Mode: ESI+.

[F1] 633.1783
325.061=8%; 331.098=21% [C12H20NaO9+]; 484.116=5% [C19H25NaO13+•]; 615.279=5%; 633.179=100% [C28H34NaO15+ precursor]
Call: Likely Hesperidin, COc1ccc(C2CC(=O)c3c(O)cc(OC4OC(COC5OC(C)C(O)C(O)C5O)C(O)C(O)C4O)cc3O2)cc1O or a close isomer (C28H34O15, [M+Na]+). Likely class: Flavonoids. Retention time: 140 s.
Chance of each structure for C28H34O15 [M+Na]+: Hesperidin, COc1ccc(C2CC(=O)c3c(O)cc(OC4OC(COC5OC(C)C(O)C(O)C5O)C(O)C(O)C4O)cc3O2)cc1O: 0.38; COc1ccc(C2CC(=O)c3c(O)cc(O)cc3O2)cc1OC1OC(COC2OC(C)C(O)C(O)C2O)C(O)C(O)C1O: 0.11; COc1ccc(C2CC(=O)c3c(O)cc(OC4OC(C)C(O)C(O)C4OC4OC(CO)C(O)C(O)C4O)cc3O2)cc1O: 0.06; Neohesperidin, COc1ccc(C2CC(=O)c3c(O)cc(OC4OC(CO)C(O)C(O)C4OC4OC(C)C(O)C(O)C4O)cc3O2)cc1O: 0.05; other: 0.40

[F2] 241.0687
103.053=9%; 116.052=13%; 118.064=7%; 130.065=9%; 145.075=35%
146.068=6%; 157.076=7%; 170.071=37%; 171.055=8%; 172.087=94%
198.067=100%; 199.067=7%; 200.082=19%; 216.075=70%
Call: Low-mass fragments fit 118.064 C8H8N+. Formula: undetermined. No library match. Retention time: 149 s.

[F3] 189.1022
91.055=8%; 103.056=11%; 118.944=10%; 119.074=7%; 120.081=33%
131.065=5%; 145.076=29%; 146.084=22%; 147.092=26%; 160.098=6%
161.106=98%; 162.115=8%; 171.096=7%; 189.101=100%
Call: Ion formula C11H13N2O+; adduct and structure open. A better scan would help confirm this. Retention time: 186 s.

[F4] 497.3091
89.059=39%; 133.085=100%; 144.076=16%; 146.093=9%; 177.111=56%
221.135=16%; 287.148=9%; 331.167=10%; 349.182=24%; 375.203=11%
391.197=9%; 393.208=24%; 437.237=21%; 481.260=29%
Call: Low-mass fragments fit 144.076 C5H10N3O2+, 89.059 C4H9O2+. Formula: undetermined. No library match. Retention time: 216 s.

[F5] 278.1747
86.096=23% [C5H12N+]; 103.054=10% [C8H7+]; 105.069=19%; 107.047=10%; 112.075=40% [C6H10NO+]
123.042=31%; 131.048=22% [C9H7O+]; 133.064=20% [C9H9O+]; 147.079=16%; 149.059=57% [C9H9O2+]
168.138=100% [C10H18NO+]; 169.141=9%; 193.087=14%; 278.174=55% [C16H24NO3+ precursor]
Call: C16H24NO3+; most likely C16H23NO3 as [M+H]+. No structure assigned. Retention time: 232 s.
Chance of each structure for C16H23NO3 [M+H]+: O=C(CCCCc1ccc(O)c(O)c1)N1CCCCC1: 0.44; other: 0.56

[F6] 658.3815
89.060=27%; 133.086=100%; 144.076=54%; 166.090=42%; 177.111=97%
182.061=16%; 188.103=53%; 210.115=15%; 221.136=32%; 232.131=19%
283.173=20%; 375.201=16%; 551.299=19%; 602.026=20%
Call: Low-mass fragments fit 144.076 C5H10N3O2+, 133.086 C6H13O3+, 89.060 C4H9O2+. Formula: undetermined. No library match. Retention time: 235 s.

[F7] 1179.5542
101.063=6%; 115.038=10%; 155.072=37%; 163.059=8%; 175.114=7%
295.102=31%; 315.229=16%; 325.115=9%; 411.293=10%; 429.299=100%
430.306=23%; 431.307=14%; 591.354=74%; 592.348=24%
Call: Low-mass fragments fit 115.038 C5H7O3+. Formula: undetermined. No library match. Retention time: 278 s.

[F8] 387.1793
91.052=2%; 93.070=8% [C7H9+]; 103.051=4%; 105.070=100% [C8H9+]; 106.072=11%
111.046=3%; 119.049=3%; 120.053=1%; 121.064=14% [C8H9O+]; 131.084=1%
Call: Tentatively Cc1ccc(C2OC3COC(c4ccc(C)cc4)OC3C(C(O)CO)O2)cc1 or a related isomer (C22H26O6, [M+H]+). Retention time: 320 s.
Chance of each structure for C22H26O6 [M+H]+: Cc1ccc(C2OC3COC(c4ccc(C)cc4)OC3C(C(O)CO)O2)cc1: 0.33; Cc1ccc(C2OCC(C3OC(c4ccc(C)cc4)OC3C(O)CO)O2)cc1: 0.05; Cc1ccc(C2OCC(C(O)C(O)C3COC(c4ccc(C)cc4)O3)O2)cc1: 0.04; other: 0.58

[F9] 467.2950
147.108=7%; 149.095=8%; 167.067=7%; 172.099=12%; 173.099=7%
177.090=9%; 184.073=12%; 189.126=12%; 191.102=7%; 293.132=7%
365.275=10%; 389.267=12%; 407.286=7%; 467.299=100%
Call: Ion formula probably C22H45NO7P+. What was isolated is the M+1 isotope of that ion. Retention time: 328 s.

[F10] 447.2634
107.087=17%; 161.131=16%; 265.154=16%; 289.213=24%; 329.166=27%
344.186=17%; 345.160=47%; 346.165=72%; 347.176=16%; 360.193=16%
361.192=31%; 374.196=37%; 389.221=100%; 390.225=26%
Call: Low-mass fragments fit 161.131 C12H17+. Formula: undetermined. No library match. Retention time: 329 s.

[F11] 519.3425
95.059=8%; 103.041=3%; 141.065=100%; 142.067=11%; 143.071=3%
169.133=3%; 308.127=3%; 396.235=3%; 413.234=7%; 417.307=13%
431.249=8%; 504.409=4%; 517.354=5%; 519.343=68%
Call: Low-mass fragments fit 141.065 C6H9N2O2+. Formula candidates: C29H47N2O6+, score 0.14. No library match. Retention time: 359 s.

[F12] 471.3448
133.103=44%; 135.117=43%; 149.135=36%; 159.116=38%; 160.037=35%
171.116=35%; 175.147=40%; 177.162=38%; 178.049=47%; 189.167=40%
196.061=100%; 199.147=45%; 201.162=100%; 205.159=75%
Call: Low-mass fragments fit 171.116 C13H15+, 135.117 C10H15+. Formula: undetermined. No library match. Retention time: 378 s.

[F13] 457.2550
95.081=6%; 133.100=5%; 155.009=19% [C3H8O5P+]; 159.073=5%; 161.132=8% [C12H17+]
175.149=6%; 187.150=5%; 189.158=8%; 191.145=7%; 201.167=7%
206.160=8%; 285.243=100% [C17H33O3+]; 286.245=24%; 455.308=16%
Call: Tentatively the lipid LPG 14:0 (C20H41O9P, [M+H]+). Retention time: 381 s.

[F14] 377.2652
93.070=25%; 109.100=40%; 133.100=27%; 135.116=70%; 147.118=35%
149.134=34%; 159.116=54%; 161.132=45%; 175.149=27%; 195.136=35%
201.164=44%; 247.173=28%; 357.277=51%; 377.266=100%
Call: Low-mass fragments fit 161.132 C12H17+, 159.116 C12H15+, 135.116 C10H15+, 133.100 C10H13+, 109.100 C8H13+, 93.070 C7H9+. Formula: undetermined. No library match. Retention time: 397 s.

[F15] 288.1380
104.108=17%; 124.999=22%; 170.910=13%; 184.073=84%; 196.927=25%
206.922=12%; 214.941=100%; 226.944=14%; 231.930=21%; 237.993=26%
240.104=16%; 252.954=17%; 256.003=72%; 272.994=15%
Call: Formula: undetermined. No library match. Retention time: 464 s.

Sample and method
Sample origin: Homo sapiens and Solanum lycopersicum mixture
Instrument: maXis
Sample metadata: material: mixture of human serum (NIST SRM 1950), human fecal extracts and tomato seedling extract; extract: 70/30 methanol/water, SPE Oasis HLB; serum percent: 25
Data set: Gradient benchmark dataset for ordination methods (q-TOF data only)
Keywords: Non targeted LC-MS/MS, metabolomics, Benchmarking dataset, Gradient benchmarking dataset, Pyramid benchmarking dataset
